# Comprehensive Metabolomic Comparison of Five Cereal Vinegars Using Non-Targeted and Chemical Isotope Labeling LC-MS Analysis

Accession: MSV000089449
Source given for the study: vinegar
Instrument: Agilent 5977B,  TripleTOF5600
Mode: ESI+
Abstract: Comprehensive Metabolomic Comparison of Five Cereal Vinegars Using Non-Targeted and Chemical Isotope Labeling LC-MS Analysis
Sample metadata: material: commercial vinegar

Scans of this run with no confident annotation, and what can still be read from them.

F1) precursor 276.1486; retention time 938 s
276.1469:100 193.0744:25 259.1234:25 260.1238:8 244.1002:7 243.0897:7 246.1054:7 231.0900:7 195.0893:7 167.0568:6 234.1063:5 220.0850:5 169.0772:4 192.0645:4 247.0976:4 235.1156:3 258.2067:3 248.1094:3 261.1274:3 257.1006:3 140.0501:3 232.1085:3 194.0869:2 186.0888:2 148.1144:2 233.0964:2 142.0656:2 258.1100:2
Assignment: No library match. No formula scored well. Precursor loses NH3 to 259.1234. Fragments with one fitting formula: 142.0656 C10H8N+.

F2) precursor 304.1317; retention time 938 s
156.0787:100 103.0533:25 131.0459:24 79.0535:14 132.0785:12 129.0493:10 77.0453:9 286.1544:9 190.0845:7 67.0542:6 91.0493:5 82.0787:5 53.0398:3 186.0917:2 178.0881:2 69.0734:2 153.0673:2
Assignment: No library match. Candidate ion formulas, none certain: C12H22N3O4S+ (72% of fragment height). Fragments with one fitting formula: 67.0542 C5H7+.

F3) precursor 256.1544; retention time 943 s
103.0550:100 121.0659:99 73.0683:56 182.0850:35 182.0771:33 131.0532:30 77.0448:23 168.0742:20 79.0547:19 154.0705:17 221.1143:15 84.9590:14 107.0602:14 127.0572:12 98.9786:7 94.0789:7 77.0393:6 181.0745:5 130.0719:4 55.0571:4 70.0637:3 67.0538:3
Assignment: Ion formula probably C13H22NO4+.

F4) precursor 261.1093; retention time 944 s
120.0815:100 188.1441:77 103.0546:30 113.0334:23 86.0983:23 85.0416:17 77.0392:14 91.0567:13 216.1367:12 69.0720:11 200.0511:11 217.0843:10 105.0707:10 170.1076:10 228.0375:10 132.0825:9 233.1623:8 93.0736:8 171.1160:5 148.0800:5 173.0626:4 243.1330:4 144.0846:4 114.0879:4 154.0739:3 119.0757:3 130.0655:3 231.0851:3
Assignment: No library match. No formula scored well. Fragments with one fitting formula: 105.0707 C8H9+, 103.0546 C8H7+, 77.0392 C6H5+.

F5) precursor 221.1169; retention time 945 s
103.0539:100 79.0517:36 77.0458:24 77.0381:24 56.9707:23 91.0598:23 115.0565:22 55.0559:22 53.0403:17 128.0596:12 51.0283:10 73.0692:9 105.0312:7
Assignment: Likely formula C13H16O3 ([M+H]+, ion C13H17O3+). Some main peaks are unassigned, so the spectrum may be mixed.

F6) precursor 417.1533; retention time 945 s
181.0498:100[C9H9O4+] 399.1392:25 399.1099:11 384.1272:10 217.0829:7 202.0615:6 125.0613:5 381.1375:5 371.1719:5 349.1272:4[C18H21O7+ (C4H4O lost)] 86.0986:4 338.0983:4 338.1243:4 263.0779:4 263.0978:4 245.0903:4 245.0695:4 244.1397:4 297.0663:3 295.1042:3 128.0620:3 174.0563:2 153.0459:2 82.0413:2 144.0837:2 285.1562:2
Assignment: Ion formula probably C22H25O8+.

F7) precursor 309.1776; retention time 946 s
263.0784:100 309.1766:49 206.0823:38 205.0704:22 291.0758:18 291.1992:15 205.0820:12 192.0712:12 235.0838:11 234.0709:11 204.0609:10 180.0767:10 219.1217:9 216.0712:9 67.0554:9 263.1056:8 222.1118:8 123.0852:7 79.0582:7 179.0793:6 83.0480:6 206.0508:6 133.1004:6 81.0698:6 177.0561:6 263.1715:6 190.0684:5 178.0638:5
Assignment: Ion formula probably C14H26N2NaO4+. This ion alone may not settle the call. Some main peaks are unassigned, so the spectrum may be mixed.

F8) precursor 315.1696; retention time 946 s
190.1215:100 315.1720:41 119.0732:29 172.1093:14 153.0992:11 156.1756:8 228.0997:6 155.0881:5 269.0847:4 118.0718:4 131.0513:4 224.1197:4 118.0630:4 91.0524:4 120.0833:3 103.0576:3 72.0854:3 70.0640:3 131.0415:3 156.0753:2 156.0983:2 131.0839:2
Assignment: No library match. Candidate ion formulas, none certain: C18H23N2O3+ (49% of fragment height). Fragments with one fitting formula: 156.1756 C10H22N+.

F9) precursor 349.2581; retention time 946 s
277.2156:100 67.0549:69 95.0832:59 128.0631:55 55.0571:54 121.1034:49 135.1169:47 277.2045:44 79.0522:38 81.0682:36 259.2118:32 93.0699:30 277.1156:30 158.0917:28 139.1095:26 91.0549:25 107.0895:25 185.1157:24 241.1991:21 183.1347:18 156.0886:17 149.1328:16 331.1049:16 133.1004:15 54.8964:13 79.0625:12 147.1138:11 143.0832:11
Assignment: Ion formula probably C18H37O6+. This spectrum alone may not be enough to confirm it.

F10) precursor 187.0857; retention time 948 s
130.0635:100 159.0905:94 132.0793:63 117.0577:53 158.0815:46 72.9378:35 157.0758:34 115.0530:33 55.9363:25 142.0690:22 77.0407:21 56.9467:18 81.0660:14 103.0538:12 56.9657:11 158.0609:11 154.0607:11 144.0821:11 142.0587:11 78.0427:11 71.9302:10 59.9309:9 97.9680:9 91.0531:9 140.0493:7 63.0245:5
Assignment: Ion formula probably C11H11N2O+. This spectrum alone may not be enough to confirm it. Some main peaks are unassigned, so the spectrum may be mixed.

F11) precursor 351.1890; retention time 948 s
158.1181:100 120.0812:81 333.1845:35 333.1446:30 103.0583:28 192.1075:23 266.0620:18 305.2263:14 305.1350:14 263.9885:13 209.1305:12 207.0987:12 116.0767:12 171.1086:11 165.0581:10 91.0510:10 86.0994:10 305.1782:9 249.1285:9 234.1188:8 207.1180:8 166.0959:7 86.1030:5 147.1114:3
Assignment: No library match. No formula scored well. Fragments with one fitting formula: 158.1181 C8H16NO2+, 120.0812 C8H10N+.

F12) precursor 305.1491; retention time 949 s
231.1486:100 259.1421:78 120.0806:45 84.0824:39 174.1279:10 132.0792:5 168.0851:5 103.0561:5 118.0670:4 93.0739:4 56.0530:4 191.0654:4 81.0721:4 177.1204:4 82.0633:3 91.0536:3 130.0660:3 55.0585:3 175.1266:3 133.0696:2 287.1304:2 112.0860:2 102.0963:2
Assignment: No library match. No formula scored well. Precursor loses C2H2O3 to 231.1486. Fragments with one fitting formula: 174.1279 C12H16N+, 120.0806 C8H10N+.

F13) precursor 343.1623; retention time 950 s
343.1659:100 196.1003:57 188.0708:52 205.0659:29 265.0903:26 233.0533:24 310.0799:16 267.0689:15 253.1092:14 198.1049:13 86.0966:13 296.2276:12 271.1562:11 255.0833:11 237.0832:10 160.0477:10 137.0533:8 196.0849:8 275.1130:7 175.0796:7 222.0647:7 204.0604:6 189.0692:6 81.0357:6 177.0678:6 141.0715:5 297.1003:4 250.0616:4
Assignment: Ion formula probably C19H23N2O4+. Possibly formed in the source.

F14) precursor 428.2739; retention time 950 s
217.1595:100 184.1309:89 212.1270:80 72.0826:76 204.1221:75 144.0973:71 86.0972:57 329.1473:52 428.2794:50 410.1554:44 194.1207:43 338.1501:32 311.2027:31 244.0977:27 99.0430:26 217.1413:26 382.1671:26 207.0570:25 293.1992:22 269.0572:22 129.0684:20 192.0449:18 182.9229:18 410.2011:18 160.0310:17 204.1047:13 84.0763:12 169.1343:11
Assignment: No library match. No formula scored well. Fragments with one fitting formula: 169.1343 C9H17N2O+, 86.0972 C5H12N+.

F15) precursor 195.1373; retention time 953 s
77.0390:100[C6H5+ (C6H14O2 lost)] 79.0547:82[C6H7+ (C6H12O2 lost)] 137.0699:36 83.0494:34[C5H7O+ (C7H12O lost)] 91.0549:33[C7H7+ (C5H12O2 lost)] 93.0678:26 67.0560:25 135.1099:23 55.0577:20 149.1062:19 53.0454:17 51.0252:17 98.0623:15 121.0956:9 70.0676:6 65.0425:6 167.0640:5 93.0801:4
Assignment: Likely formula C12H18O2 ([M+H]+, ion C12H19O2+). A better scan would help confirm this.
Chance of each structure for C12H18O2 [M+H]+: 6-phenoxyhexan-1-ol, OCCCCCCOc1ccccc1: 0.04; 4-hydroxypropofol, CC(C)c1cc(O)cc(C(C)C)c1O: 0.03; 1,4-bis(ethoxymethyl)benzene, CCOCc1ccc(COCC)cc1: 0.03; other: 0.90

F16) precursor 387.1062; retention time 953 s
326.0757:100 351.0863:85[C20H15O6+ (2 H2O lost)] 283.0601:75[C16H11O5+ (C4H8O3 lost)] 193.0493:43[C10H9O4+ (C10H10O4 lost)] 323.0896:35[C19H15O5+ (CH2O2 + H2O lost)] 311.0557:28[C17H11O6+ (C3H8O2 lost)] 308.0660:21[C18H12O5+•] 91.0552:18[C7H7+] 150.0661:17 325.1091:17[C19H17O5+ (CH2O3 lost)] 131.0491:15[C9H7O+] 149.0584:15 219.0629:14 309.0792:13 255.0628:13 280.0743:13[C17H12O4+•] 147.0424:13 123.0443:12[C7H7O2+] 135.0410:12 103.0557:11 297.0759:11[C17H13O5+ (C3H6O3 lost)] 133.0284:11[C8H5O2+] 177.0564:11 204.0382:10 95.0505:10 281.0859:10 175.0443:9 152.0634:9
Assignment: Likely formula C20H18O8 ([M+H]+, ion C20H19O8+).

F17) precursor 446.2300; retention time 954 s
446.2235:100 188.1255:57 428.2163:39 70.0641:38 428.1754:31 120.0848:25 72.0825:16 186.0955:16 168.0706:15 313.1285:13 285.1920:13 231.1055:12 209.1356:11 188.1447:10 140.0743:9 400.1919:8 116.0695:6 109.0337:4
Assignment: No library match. No formula scored well. Precursor loses C2H6O to 400.1919. Fragments with one fitting formula: 70.0641 C4H8N+.

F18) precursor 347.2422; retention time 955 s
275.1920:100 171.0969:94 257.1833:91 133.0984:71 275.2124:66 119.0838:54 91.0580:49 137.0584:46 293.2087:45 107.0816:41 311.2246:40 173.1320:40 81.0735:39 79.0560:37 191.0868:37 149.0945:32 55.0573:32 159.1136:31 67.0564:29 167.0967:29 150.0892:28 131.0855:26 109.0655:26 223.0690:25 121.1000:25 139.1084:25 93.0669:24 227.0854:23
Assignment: Ion formula probably C18H35O6+. A better scan would help confirm this. Some main peaks are unassigned, so the spectrum may be mixed.

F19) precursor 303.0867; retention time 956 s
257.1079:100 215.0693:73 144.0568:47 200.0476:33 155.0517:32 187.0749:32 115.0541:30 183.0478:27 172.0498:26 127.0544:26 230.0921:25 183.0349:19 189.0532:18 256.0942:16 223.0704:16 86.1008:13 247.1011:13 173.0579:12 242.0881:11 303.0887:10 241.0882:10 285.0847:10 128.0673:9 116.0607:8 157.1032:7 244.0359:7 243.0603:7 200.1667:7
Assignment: Ion formula probably C16H15O6+.
